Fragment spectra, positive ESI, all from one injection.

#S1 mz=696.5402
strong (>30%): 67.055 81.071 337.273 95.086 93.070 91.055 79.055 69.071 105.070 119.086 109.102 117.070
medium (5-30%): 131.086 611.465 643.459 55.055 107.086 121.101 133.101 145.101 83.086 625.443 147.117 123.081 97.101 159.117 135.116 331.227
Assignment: Likely formula C40H70O8 ([M+NH4]+, ion C40H74NO8+). Confidence 0.75. Energy setting: 27.5.
Peak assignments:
55.055 = C4H7+
67.055 = C5H7+
69.071 = C5H9+
79.055 = C6H7+
81.071 = C6H9+
83.086 = C6H11+
91.055 = C7H7+
93.070 = C7H9+
95.086 = C7H11+
97.101 = C7H13+
105.070 = C8H9+
107.086 = C8H11+
109.102 = C8H13+
117.070 = C9H9+
119.086 = C9H11+
121.101 = C9H13+
123.081 = C8H11O+
131.086 = C10H11+
133.101 = C10H13+
135.116 = C10H15+
145.101 = C11H13+
147.117 = C11H15+
159.117 = C12H15+

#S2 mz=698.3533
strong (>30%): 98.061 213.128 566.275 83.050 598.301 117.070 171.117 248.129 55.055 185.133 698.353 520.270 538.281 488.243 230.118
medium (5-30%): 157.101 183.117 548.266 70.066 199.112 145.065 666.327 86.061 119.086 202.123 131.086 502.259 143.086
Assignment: Ion formula probably C38H52NO11+. Confidence 0.60. Energy setting: 27.5.
Peak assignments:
55.055 = C4H7+
70.066 = C4H8N+
83.050 = C5H7O+
86.061 = C4H8NO+
98.061 = C5H8NO+
117.070 = C9H9+
119.086 = C9H11+
131.086 = C10H11+
143.086 = C11H11+
145.065 = C10H9O+
157.101 = C12H13+
171.117 = C13H15+
183.117 = C14H15+
185.133 = C14H17+
199.112 = C14H15O+
202.123 = C13H16NO+
213.128 = C15H17O+
230.118 = C14H16NO2+
248.129 = C14H18NO3+
488.243 = C30H34NO5+
502.259 = C31H36NO5+
520.270 = C31H38NO6+
538.281 = C31H40NO7+
548.266 = C32H38NO7+
566.275 = C32H40NO8+
598.301 = C33H44NO9+
666.327 = C37H48NO10+ (loss of CH4O)
698.353 = C38H52NO11+ (precursor)

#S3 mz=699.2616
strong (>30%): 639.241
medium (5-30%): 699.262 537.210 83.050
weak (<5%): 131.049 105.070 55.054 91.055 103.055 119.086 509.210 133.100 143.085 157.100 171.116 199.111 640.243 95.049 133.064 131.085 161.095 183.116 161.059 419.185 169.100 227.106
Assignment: Ion formula probably C34H44NaO14+. Confidence 0.79. Energy setting: 27.5.
Peak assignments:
83.050 = C5H7O+
105.070 = C8H9+
131.049 = C9H7O+
537.210 = C28H34NaO9+
639.241 = C32H40NaO12+ (loss of C2H4O2)
699.262 = C34H44NaO14+ (precursor)

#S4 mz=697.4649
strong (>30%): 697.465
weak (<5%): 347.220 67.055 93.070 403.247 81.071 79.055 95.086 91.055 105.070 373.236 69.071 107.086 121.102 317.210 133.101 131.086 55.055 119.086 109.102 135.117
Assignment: Low-mass fragments fit 135.117 C10H15+, 133.101 C10H13+, 131.086 C10H11+, 121.102 C9H13+, 119.086 C9H11+, 109.102 C8H13+, 107.086 C8H11+, 105.070 C8H9+, 95.086 C7H11+, 93.070 C7H9+, 91.055 C7H7+, 81.071 C6H9+, 79.055 C6H7+, 69.071 C5H9+. Commonly read as 91.055 (benzyl or tropylium), though other structures fit. Energy setting: 27.5.

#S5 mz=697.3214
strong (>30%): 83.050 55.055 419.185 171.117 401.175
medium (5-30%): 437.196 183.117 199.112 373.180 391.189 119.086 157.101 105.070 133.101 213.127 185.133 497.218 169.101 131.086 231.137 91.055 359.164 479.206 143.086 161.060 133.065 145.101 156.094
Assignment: Likely formula C38H48O12 ([M+H]+, ion C38H49O12+). Confidence 0.85. Energy setting: 27.5.
Peak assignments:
55.055 = C4H7+
83.050 = C5H7O+
91.055 = C7H7+
105.070 = C8H9+
119.086 = C9H11+
131.086 = C10H11+
133.065 = C9H9O+
133.101 = C10H13+
143.086 = C11H11+
145.101 = C11H13+
156.094 = C12H12+•
157.101 = C12H13+
161.060 = C10H9O2+
169.101 = C13H13+
171.117 = C13H15+
183.117 = C14H15+
185.133 = C14H17+
199.112 = C14H15O+
213.127 = C15H17O+
359.164 = C24H23O3+
401.175 = C26H25O4+
419.185 = C26H27O5+
437.196 = C26H29O6+
497.218 = C28H33O8+

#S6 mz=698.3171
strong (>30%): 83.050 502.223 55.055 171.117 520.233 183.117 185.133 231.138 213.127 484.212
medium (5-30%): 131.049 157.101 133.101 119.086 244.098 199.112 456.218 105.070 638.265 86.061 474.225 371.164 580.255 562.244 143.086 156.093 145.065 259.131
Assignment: Ion formula probably C37H48NO12+. Confidence 0.72. Energy setting: 27.5.
Peak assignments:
55.055 = C4H7+
83.050 = C5H7O+
105.070 = C8H9+
119.086 = C9H11+
131.049 = C9H7O+
133.101 = C10H13+
143.086 = C11H11+
145.065 = C10H9O+
156.093 = C12H12+•
157.101 = C12H13+
171.117 = C13H15+
183.117 = C14H15+
185.133 = C14H17+
199.112 = C14H15O+
213.127 = C15H17O+
231.138 = C15H19O2+
244.098 = C14H14NO3+
371.164 = C25H23O3+
456.218 = C29H30NO4+
474.225 = C26H34O8+•
484.212 = C27H32O8+•
502.223 = C30H32NO6+
520.233 = C30H34NO7+
562.244 = C32H36NO8+
580.255 = C32H38NO9+

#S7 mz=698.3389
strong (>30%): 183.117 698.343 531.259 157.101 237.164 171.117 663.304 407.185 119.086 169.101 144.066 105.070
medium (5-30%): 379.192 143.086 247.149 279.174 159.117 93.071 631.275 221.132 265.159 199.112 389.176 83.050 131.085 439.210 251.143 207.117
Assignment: Ion formula probably C34H52NO14+. Confidence 0.62. Energy setting: 27.5.
Peak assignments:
83.050 = C5H7O+
93.071 = C7H9+
105.070 = C8H9+
119.086 = C9H11+
131.085 = C10H11+
143.086 = C11H11+
144.066 = C6H10NO3+
157.101 = C12H13+
159.117 = C12H15+
169.101 = C13H13+
171.117 = C13H15+
183.117 = C14H15+
199.112 = C14H15O+
207.117 = C16H15+
221.132 = C17H17+
237.164 = C18H21+
247.149 = C19H19+
251.143 = C18H19O+
265.159 = C19H21O+
279.174 = C20H23O+
379.192 = C24H27O4+
531.259 = C29H39O9+
631.275 = C33H43O12+ (loss of CH9NO2)
663.304 = C34H47O13+ (loss of H2O + NH3)
698.343 = C34H52NO14+ (precursor)
Candidates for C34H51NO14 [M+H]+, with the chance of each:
Tetrin B, CC1C=CC=CC=CC=CC(OC2OC(C)C(O)C(N)C2O)CC2OC(O)(CC(O)CC(O)C(O)C=CC(=O)OC1C)CC(O)C2C(=O)O: 0.20
something else: 0.80

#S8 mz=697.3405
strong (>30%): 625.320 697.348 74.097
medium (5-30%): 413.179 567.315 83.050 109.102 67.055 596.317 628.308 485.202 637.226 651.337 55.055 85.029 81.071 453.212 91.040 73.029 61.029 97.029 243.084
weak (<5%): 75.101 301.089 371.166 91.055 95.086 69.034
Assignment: Low-mass fragments fit 109.102 C8H13+, 91.040 C3H7O3+, 85.029 C4H5O2+, 83.050 C5H7O+. Energy setting: 27.5.

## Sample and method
Species named by the depositors: Melia azedarach
Mass spectrometer: Q Exactive
Study: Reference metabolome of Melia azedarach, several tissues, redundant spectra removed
